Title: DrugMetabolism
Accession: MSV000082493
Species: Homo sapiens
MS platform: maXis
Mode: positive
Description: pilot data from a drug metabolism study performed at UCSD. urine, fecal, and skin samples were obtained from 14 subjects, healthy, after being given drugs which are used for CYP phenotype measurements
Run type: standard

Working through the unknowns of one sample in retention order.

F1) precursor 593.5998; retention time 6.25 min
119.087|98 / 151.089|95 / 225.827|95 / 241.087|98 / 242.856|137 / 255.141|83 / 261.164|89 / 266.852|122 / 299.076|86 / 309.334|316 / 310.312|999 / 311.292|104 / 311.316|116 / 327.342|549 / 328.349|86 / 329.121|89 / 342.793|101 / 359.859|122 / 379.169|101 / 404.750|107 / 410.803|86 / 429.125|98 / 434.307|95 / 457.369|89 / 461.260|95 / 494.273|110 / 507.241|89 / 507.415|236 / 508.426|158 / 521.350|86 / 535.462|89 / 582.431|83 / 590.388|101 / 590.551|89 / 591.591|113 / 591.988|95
Tentative composition C38H77N2O2+. Some main peaks are unassigned, so the spectrum may be mixed.

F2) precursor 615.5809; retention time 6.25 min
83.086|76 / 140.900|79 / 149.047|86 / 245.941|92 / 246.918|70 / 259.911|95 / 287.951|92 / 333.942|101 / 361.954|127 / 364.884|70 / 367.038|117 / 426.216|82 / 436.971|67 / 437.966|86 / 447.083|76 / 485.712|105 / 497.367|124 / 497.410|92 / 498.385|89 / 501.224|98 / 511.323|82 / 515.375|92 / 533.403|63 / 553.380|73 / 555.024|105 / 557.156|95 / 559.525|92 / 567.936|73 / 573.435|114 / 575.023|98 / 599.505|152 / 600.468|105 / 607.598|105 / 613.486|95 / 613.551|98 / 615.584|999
Tentative composition C38H76N2NaO2+. Another ion of the same compound would help confirm this.

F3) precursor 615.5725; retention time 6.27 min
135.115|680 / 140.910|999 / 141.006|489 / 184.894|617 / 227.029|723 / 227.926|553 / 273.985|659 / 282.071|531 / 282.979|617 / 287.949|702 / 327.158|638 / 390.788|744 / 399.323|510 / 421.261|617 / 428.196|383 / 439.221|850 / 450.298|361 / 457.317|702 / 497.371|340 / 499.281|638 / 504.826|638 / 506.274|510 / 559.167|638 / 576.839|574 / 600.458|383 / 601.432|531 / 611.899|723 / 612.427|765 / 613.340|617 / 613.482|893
Tentative composition C38H76N2NaO2+. Another ion of the same compound would help confirm this.

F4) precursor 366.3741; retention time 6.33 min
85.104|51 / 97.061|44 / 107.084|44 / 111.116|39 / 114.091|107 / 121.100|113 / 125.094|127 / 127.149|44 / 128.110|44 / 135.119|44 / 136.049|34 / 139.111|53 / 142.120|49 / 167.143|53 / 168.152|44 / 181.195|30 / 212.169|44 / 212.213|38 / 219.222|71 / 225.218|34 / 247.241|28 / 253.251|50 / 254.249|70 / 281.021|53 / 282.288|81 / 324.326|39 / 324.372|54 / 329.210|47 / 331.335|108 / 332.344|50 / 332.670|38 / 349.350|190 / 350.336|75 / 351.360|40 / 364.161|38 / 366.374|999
Composition C24H48NO+; not identified further. This scan alone may not settle the call. Estimated probability 0.95.
Assigned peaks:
m/z 366.374 precursor
m/z 331.335 C24H43+
m/z 324.326 C21H42NO+
m/z 254.249 C16H32NO+
m/z 253.251 C17H33O+
m/z 225.218 C15H29O+
m/z 181.195 C13H25+
m/z 167.143 C11H19O+
m/z 142.120 C8H16NO+
m/z 139.111 C9H15O+
m/z 127.149 C9H19+
m/z 125.094 C8H13O+
m/z 121.100 C9H13+
m/z 114.091 C6H12NO+
m/z 111.116 C8H15+
m/z 107.084 C8H11+

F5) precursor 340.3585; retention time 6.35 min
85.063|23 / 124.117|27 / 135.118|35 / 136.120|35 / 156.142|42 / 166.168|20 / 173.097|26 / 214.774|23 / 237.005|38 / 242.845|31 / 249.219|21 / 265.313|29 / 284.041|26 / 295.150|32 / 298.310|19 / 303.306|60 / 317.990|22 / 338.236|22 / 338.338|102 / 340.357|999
Tentative composition C22H46NO+. This scan alone may not settle the call.

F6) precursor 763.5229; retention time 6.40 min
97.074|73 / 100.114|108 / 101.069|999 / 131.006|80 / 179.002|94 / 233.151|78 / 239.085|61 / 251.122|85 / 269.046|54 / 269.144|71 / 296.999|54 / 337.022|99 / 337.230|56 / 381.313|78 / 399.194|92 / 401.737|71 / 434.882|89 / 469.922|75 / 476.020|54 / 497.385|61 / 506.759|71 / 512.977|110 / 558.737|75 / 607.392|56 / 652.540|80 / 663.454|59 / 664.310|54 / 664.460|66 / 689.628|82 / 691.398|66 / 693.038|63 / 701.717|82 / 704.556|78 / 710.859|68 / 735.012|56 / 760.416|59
Tentative composition C42H77NaO8P+. Another ion of the same compound would help confirm this. Some main peaks are unassigned, so the spectrum may be mixed.

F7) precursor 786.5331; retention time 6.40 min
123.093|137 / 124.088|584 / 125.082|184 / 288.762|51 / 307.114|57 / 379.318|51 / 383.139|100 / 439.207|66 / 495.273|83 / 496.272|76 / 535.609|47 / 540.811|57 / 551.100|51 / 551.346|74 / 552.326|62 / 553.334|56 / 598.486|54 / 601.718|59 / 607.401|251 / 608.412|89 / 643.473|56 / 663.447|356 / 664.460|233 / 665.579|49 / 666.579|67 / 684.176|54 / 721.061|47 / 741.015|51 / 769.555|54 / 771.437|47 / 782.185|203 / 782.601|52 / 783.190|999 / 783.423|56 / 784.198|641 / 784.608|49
Tentative composition C42H77NO10P+. This scan alone may not settle the call.

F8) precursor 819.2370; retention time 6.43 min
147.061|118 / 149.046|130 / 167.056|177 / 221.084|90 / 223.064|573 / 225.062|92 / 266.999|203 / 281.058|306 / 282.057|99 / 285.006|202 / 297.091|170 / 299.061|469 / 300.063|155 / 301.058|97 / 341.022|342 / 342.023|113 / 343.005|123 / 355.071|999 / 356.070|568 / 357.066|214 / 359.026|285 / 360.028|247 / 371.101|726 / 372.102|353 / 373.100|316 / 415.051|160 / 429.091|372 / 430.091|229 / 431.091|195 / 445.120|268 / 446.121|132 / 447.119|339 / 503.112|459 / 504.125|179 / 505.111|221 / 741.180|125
Reads as siloxane background ion. Estimated probability 0.95.

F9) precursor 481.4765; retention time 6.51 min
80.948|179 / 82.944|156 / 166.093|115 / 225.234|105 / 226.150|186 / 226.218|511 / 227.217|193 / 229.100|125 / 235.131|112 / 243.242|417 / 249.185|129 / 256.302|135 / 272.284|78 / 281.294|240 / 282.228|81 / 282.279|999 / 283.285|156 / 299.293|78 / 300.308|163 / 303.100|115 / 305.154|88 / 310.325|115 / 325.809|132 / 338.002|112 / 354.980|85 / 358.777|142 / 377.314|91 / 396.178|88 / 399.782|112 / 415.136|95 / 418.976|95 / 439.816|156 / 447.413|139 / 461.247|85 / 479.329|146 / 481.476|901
Composition C30H61N2O2+; not identified further. This scan alone may not settle the call.

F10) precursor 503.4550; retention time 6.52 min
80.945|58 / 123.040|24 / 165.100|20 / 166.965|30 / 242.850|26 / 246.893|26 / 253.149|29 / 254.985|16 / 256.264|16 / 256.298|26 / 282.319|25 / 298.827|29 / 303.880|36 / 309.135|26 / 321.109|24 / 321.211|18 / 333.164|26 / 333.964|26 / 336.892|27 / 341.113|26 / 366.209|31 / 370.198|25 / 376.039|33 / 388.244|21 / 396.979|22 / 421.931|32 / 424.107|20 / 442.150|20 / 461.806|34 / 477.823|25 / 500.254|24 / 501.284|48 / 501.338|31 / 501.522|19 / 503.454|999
Composition C30H60N2NaO2+; not identified further. Another ion of the same compound would help confirm this.

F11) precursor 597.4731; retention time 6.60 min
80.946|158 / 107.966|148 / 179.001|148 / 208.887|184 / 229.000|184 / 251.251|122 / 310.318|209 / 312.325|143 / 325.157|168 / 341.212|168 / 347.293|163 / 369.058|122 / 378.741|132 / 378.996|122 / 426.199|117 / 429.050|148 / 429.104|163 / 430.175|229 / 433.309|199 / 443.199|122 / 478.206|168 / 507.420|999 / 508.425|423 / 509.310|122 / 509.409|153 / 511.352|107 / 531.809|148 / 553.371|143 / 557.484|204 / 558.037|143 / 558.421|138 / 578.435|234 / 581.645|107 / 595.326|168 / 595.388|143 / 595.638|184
Tentative composition C35H65O7+. Some main peaks are unassigned, so the spectrum may be mixed.

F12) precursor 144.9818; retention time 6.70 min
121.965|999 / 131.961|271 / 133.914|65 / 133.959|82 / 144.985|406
Reads as inorganic or metal-containing ion. Estimated probability 0.80.

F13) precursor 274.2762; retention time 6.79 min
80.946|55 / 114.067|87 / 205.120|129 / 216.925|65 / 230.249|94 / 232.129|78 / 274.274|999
Tentative composition C16H36NO2+. This scan alone may not settle the call.

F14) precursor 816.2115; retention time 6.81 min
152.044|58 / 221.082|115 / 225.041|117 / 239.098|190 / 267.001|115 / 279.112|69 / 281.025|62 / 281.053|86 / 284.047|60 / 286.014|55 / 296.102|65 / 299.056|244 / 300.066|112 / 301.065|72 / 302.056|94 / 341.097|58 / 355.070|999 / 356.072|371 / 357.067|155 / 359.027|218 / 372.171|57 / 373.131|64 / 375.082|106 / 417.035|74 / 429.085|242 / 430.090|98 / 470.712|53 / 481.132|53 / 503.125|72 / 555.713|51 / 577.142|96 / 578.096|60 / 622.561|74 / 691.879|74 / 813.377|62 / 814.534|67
Reads as siloxane background ion. This scan alone may not settle the call. Estimated probability 0.93.

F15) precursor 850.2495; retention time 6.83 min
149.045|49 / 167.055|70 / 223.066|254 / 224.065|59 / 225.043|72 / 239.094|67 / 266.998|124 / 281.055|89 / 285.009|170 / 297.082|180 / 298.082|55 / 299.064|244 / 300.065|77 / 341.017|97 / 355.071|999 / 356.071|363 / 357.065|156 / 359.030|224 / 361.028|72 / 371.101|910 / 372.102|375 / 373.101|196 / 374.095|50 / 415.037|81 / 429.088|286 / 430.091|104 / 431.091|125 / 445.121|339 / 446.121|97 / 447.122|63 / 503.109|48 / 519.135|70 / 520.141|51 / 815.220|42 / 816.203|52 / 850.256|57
Reads as siloxane background ion. Estimated probability 0.95.

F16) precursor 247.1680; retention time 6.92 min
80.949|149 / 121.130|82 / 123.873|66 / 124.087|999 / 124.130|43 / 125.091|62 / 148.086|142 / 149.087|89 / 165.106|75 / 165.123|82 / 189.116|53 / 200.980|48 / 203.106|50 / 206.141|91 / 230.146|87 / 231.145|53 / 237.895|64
Tentative composition C12H19N6+. This scan alone may not settle the call. Estimated probability 0.90.
Assigned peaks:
m/z 206.141 C10H16N5+
m/z 148.086 C8H10N3+
m/z 124.087 C6H10N3+
